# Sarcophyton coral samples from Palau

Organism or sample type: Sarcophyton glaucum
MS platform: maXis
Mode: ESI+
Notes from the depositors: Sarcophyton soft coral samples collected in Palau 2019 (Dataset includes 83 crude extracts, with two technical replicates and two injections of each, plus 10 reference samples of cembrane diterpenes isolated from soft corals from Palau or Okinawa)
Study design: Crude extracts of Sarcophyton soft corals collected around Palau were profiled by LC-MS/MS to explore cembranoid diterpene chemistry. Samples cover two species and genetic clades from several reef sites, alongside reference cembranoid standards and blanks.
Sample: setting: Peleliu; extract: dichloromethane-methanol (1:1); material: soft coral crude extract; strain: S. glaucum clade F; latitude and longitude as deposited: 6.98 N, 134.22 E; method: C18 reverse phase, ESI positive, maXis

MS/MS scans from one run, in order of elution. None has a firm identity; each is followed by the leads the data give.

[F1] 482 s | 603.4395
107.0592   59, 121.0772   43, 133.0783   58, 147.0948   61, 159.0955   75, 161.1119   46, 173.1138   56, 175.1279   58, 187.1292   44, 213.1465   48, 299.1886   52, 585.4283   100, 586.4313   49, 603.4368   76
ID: Precursor loses H2O to 585.4283.

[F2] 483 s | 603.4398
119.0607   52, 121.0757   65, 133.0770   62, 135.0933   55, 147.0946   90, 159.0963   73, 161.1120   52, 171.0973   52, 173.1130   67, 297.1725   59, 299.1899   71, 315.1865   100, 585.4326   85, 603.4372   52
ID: Low-mass fragments fit 121.0757 C7H9N2+, 119.0607 C7H7N2+.

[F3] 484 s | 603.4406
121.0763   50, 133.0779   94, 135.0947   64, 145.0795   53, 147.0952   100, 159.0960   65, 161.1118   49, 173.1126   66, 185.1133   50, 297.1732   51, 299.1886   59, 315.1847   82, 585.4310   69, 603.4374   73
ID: Low-mass fragments fit 121.0763 C7H9N2+.

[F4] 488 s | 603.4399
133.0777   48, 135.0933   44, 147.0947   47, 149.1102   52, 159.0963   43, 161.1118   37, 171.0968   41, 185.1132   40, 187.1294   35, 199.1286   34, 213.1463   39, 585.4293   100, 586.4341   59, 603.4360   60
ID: Precursor loses H2O to 585.4293.

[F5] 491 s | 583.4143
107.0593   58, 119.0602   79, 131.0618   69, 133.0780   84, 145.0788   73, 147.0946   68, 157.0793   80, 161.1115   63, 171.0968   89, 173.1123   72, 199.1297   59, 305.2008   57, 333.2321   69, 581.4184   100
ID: Low-mass fragments fit 119.0602 C7H7N2+.

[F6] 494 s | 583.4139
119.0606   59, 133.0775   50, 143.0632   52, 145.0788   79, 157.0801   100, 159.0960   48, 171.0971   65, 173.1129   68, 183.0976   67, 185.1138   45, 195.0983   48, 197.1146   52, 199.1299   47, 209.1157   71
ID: Low-mass fragments fit 119.0606 C7H7N2+.

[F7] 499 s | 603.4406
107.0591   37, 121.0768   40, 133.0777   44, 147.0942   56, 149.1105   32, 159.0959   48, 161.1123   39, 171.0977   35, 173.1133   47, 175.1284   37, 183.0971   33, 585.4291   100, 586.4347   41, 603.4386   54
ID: Precursor loses H2O to 585.4291.

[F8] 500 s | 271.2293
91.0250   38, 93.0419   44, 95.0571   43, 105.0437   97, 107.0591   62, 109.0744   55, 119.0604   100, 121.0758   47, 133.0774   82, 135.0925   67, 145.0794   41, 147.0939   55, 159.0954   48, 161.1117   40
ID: Unassigned.
